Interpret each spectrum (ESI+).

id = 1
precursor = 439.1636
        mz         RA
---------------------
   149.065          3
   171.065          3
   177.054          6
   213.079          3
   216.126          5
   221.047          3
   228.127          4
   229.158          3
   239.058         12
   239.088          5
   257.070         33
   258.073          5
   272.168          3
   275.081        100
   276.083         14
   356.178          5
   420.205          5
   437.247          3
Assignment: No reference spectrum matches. Formula candidates: C19H27N4O6S+, score 0.16. Retention 3.6 min.

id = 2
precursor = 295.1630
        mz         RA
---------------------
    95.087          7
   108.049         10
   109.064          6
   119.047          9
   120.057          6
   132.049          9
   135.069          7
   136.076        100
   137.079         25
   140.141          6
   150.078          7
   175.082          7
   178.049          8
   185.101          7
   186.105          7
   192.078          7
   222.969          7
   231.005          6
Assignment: C15H23N2O4+; most likely C15H22N2O4 as [M+H]+. No structure assigned. This scan alone may not settle the call. Estimated probability 0.77. Retention 1.5 min.
Peak formulas, by exact mass: m/z 95.087 C7H11+ | m/z 109.064 C7H9O+ | m/z 136.076 C8H10NO+

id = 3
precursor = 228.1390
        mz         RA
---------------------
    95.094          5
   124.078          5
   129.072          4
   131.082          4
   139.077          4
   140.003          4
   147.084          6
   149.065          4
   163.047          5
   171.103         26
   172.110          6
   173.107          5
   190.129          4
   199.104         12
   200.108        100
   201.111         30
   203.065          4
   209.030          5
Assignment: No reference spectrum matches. Formula candidates: C15H18NO+, score 0.22. Neutral losses: C2H4 to 200.108. Retention 3.6 min.

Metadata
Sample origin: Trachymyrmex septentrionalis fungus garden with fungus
Instrument: maXis
Method: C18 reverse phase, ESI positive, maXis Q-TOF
Material: fungus garden
Strain: JKS1884
Extract: dichloromethane-methanol 2:1
Study: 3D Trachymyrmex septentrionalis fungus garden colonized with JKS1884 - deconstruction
